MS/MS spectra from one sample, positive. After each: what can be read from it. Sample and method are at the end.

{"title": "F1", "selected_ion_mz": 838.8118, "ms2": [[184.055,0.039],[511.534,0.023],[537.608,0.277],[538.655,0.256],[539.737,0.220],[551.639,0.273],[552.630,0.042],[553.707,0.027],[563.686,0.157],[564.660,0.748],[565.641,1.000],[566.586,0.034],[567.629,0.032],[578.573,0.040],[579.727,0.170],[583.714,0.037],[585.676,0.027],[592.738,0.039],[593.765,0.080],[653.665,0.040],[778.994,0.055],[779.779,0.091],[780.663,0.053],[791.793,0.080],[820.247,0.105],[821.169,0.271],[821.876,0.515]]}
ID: Ion formula probably C53H106NO5+. The selected precursor is its M+2 isotope peak. Elutes at 4338 s.

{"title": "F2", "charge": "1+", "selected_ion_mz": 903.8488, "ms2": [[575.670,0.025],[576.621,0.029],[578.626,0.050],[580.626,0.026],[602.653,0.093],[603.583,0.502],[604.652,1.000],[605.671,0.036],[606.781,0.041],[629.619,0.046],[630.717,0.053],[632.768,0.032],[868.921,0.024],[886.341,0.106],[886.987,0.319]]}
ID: Ion formula probably C57H111N2O5+. This ion alone may not settle the call. (p = 0.58). Elutes at 4342 s.
Peak formulas, by exact mass: 603.583 C39H75N2O2+; 629.619 C38H81N2O4+

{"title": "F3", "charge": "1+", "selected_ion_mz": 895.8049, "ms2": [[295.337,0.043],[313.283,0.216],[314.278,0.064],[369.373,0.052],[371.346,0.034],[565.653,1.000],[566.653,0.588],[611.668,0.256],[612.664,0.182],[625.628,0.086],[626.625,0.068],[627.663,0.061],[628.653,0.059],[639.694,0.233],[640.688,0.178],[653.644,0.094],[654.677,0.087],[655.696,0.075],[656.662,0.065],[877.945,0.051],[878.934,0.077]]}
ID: The ion is C59H107O5+. This scan alone may not settle the call. Elutes at 4339 s.

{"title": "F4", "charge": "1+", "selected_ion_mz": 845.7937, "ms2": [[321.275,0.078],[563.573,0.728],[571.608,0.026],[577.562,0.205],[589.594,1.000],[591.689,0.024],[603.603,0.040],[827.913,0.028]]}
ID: Ion formula probably C55H105O5+. Elutes at 4342 s.
Peak formulas, by exact mass: 563.573 C38H75O2+; 589.594 C40H77O2+

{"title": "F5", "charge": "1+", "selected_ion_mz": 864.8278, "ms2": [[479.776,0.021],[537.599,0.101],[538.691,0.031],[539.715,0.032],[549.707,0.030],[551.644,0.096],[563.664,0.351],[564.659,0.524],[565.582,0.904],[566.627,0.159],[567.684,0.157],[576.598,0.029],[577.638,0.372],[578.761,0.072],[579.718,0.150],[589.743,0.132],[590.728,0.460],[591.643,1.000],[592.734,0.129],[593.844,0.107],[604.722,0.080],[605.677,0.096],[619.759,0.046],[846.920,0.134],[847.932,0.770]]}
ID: Ion formula probably C55H108NO5+. The selected precursor is its M+2 isotope peak. Elutes at 4350 s.

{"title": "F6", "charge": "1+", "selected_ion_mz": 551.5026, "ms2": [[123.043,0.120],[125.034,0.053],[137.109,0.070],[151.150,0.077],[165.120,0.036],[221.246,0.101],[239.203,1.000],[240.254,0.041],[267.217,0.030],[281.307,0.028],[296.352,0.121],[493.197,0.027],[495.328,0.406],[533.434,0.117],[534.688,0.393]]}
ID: Ion formula probably C35H67O4+. This scan alone may not settle the call. Elutes at 4332 s.

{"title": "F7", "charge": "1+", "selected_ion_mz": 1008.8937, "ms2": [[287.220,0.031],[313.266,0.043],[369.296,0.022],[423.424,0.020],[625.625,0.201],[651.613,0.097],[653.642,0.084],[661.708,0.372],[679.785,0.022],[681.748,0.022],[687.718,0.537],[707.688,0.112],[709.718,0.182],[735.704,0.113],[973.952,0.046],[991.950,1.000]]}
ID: Ion formula probably C65H118NO6+. This scan alone may not settle the call. Elutes at 4352 s.

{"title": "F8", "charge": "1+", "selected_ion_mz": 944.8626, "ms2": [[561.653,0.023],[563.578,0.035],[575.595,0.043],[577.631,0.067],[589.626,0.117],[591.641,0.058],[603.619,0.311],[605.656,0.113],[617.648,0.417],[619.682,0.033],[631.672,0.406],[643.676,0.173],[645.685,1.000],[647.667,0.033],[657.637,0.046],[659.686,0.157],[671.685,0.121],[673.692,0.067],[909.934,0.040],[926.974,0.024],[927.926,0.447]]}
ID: Ion formula probably C60H114NO6+. Elutes at 4336 s.

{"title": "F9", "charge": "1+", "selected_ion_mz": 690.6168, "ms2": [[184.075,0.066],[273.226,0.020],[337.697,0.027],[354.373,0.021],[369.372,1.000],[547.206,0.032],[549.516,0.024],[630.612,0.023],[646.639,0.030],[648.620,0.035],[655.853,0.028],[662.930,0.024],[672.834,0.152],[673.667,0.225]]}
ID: Tentatively the lipid CE 20:4 (C47H76O2, [M+NH4]+). (p = 0.58). Elutes at 4328 s.
Peak formulas, by exact mass: 184.075 C12H10NO+; 369.372 C24H49O2+

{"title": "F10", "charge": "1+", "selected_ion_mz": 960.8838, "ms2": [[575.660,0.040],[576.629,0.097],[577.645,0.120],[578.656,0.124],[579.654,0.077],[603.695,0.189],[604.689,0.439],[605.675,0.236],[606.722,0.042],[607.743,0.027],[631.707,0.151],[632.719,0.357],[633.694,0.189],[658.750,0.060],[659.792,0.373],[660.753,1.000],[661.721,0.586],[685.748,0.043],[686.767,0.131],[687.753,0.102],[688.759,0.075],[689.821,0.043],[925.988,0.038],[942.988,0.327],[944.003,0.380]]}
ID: Ion formula probably C61H116NO6+. Elutes at 4350 s.

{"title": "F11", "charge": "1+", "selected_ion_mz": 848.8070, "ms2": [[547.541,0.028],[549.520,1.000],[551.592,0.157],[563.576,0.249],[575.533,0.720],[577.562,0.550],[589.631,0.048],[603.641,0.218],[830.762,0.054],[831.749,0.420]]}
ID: Ion formula probably C54H106NO5+. This scan alone may not settle the call. Elutes at 4325 s.

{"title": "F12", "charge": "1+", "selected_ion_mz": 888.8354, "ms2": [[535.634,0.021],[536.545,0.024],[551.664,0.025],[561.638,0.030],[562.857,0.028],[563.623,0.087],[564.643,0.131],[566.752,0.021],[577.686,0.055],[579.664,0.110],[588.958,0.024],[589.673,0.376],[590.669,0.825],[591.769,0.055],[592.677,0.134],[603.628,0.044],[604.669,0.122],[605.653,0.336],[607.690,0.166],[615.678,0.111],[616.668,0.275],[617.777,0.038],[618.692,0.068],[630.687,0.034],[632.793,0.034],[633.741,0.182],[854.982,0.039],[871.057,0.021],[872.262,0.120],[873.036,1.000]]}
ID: Ion formula probably C57H110NO5+. This scan alone may not settle the call. Elutes at 4346 s.

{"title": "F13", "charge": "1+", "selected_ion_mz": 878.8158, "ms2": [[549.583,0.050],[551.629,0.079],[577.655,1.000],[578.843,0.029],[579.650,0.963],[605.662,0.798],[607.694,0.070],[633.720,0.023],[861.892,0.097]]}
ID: Ion formula probably C55H108NO6+. (p = 0.86). Elutes at 4327 s.
Peak formulas, by exact mass: 605.662 C42H85O+

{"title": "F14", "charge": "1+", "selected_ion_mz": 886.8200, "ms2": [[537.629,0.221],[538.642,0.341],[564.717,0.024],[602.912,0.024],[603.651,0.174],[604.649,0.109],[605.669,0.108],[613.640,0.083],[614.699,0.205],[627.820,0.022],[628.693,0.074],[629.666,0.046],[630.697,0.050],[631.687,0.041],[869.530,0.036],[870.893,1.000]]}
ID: Ion formula probably C57H108NO5+. This scan alone may not settle the call. Elutes at 4327 s.

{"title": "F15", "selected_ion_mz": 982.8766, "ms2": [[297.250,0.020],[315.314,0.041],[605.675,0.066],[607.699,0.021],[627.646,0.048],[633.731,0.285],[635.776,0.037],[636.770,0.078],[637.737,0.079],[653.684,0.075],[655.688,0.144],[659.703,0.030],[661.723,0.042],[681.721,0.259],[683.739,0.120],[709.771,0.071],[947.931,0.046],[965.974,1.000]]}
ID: Ion formula probably C63H116NO6+. Much of the strong signal is not assigned to this ion. Elutes at 4340 s.

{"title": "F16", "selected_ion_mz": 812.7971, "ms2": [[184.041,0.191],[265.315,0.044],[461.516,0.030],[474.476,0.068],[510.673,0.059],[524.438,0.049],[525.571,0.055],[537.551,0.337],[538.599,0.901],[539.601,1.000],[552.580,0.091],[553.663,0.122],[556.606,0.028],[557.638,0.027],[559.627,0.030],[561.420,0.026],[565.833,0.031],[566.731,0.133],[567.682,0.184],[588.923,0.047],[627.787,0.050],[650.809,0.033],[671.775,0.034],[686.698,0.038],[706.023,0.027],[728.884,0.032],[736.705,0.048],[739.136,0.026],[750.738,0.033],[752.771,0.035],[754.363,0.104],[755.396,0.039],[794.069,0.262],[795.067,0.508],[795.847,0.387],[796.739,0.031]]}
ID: Ion formula probably C51H104NO5+. The selected precursor is its M+2 isotope peak. Elutes at 4347 s.

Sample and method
Source: Homo sapiens
Instrument: LTQ Orbitrap Velos
Study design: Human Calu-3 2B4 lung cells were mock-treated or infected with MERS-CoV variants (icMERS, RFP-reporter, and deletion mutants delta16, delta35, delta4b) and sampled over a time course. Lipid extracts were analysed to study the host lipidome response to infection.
Run details: time: 7 hours; material: Calu-3 2B4 cells; method: lipidomics, positive mode; treatment: icMERS-CoV infection
Dataset: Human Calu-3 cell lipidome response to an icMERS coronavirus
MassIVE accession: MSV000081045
